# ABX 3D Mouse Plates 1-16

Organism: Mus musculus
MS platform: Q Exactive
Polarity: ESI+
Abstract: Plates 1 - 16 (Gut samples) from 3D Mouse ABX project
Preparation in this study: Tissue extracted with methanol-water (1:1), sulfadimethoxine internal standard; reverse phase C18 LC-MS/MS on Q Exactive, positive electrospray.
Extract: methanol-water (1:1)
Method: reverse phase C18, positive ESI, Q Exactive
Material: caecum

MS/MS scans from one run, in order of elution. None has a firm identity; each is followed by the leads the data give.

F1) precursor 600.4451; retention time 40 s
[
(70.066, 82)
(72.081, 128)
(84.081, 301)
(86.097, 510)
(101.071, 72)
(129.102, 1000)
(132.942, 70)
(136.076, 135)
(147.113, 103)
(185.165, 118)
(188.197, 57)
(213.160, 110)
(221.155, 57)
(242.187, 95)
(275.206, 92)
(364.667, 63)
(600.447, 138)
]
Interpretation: Small ions: 147.113 C6H15N2O2+, 136.076 C8H10NO+, 129.102 C6H13N2O+, 101.071 C4H9N2O+, 86.097 C5H12N+, 84.081 C5H10N+, 72.081 C4H10N+, 70.066 C4H8N+. Often a marker: 86.097 (leucine or isoleucine immonium), 84.081 (lysine or pipecolate immonium); isomers are possible.

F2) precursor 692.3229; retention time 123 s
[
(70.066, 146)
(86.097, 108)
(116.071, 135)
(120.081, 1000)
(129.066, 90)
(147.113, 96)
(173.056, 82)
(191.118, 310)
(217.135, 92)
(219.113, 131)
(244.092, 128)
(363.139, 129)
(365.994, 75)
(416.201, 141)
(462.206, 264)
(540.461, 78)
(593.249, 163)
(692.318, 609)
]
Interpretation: Small ions: 173.056 C6H9N2O4+, 147.113 C6H15N2O2+, 129.066 C5H9N2O2+, 120.081 C8H10N+, 116.071 C5H10NO2+, 86.097 C5H12N+, 70.066 C4H8N+. Often a marker: 120.081 (phenylalanine immonium); isomers are possible.

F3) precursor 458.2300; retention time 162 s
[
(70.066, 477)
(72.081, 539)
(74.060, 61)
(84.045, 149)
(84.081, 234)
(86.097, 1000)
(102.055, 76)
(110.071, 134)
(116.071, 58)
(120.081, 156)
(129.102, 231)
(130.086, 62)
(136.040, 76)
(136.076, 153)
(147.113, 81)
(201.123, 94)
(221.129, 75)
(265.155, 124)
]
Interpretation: Small ions: 147.113 C6H15N2O2+, 136.076 C8H10NO+, 130.086 C6H12NO2+, 120.081 C8H10N+, 116.071 C5H10NO2+, 110.071 C5H8N3+, 102.055 C4H8NO2+, 86.097 C5H12N+, 84.081 C5H10N+, 84.045 C4H6NO+, 74.060 C3H8NO+, 72.081 C4H10N+, 70.066 C4H8N+. Often a marker: 136.076 (tyrosine immonium), 120.081 (phenylalanine immonium), 86.097 (leucine or isoleucine immonium); isomers are possible. Tentative formulas, best first: C24H32N3O6+ (score 0.09, explains 100%).

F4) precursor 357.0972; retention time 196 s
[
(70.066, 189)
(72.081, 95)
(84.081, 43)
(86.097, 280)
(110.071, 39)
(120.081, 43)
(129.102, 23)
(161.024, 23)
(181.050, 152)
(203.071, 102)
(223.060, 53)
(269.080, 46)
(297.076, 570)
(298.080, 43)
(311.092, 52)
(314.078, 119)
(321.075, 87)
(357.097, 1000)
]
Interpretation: Mass differences fit C2H4O2 to 297.076. Small ions: 120.081 C8H10N+, 110.071 C5H8N3+, 86.097 C5H12N+, 84.081 C5H10N+, 72.081 C4H10N+, 70.066 C4H8N+. Often a marker: 86.097 (leucine or isoleucine immonium), 70.066 (proline immonium); isomers are possible.

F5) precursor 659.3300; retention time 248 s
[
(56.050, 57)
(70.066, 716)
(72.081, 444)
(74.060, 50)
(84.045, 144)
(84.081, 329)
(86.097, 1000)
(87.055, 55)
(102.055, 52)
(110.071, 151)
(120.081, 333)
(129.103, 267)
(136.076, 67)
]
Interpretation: Ion formula probably C30H51N4O10S+. Another ion of the same compound would help confirm this.
Assigned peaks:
- 56.050 = C3H6N+
- 70.066 = C4H8N+
- 72.081 = C4H10N+
- 74.060 = C3H8NO+
- 84.045 = C4H6NO+
- 84.081 = C5H10N+
- 86.097 = C5H12N+
- 87.055 = C3H7N2O+
- 102.055 = C4H8NO2+
- 110.071 = C5H8N3+
- 120.081 = C8H10N+
- 129.103 = C6H13N2O+
- 136.076 = C8H10NO+

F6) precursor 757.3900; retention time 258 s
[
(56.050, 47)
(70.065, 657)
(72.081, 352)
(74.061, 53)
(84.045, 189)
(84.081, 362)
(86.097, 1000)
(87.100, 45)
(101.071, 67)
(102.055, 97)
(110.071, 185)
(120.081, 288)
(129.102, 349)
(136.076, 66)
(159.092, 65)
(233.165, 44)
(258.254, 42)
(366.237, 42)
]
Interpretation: Small ions: 159.092 C10H11N2+, 136.076 C8H10NO+, 120.081 C8H10N+, 110.071 C5H8N3+, 102.055 C4H8NO2+, 101.071 C4H9N2O+, 86.097 C5H12N+, 84.081 C5H10N+, 84.045 C4H6NO+, 74.061 C3H8NO+, 72.081 C4H10N+, 70.065 C4H8N+. Often a marker: 120.081 (phenylalanine immonium), 110.071 (histidine immonium), 86.097 (leucine or isoleucine immonium); isomers are possible.

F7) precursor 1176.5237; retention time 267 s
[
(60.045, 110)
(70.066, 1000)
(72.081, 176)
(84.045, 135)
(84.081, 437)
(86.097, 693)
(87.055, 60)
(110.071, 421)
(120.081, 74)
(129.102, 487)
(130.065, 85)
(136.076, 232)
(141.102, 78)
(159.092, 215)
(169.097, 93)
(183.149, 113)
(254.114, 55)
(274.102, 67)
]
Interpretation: Ion formula probably C54H71N15NaO14+.
Chance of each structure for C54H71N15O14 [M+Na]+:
- CC(C)CC(NC(=O)CNC(=O)C(Cc1ccc(O)cc1)NC(=O)C(CO)NC(=O)C(Cc1c[nH]c2ccccc12)NC(=O)C(Cc1cnc[nH]1)NC(=O)C1CCC(=O)N1)C(=O)NC(CCC(N)=O)C(=O)N1CCCC1C(=O)NCC(N)=O, p=0.44
- none of these, p=0.56
Assigned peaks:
- 60.045 = C2H6NO+
- 70.066 = C4H8N+
- 72.081 = C4H10N+
- 84.045 = C4H6NO+
- 84.081 = C5H10N+
- 86.097 = C5H12N+
- 87.055 = C3H7N2O+
- 110.071 = C5H8N3+
- 120.081 = C8H10N+
- 129.102 = C6H13N2O+
- 130.065 = C9H8N+
- 136.076 = C8H10NO+
- 141.102 = C7H13N2O+
- 159.092 = C10H11N2+
- 169.097 = C8H13N2O2+
- 183.149 = C10H19N2O+

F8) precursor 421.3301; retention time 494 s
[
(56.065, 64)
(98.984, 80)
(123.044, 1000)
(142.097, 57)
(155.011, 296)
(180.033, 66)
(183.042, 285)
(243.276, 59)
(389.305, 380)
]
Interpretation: C26H45O4+; most likely C26H44O4 as [M+H]+. No structure assigned. This scan alone may not settle the call.
Chance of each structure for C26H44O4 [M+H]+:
- COC(=O)CCCCCCCCCCCCCCCCCCc1cc(O)cc(O)c1 (in silico), p=0.12
- CCCCCCCCCCCCCCCCC(Cc1cc(O)cc(O)c1)C(=O)OC (in silico), p=0.04
- none of these, p=0.84
Assigned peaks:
- 123.044 = C7H7O2+
- 389.305 = C25H41O3+ (loss of CH4O)
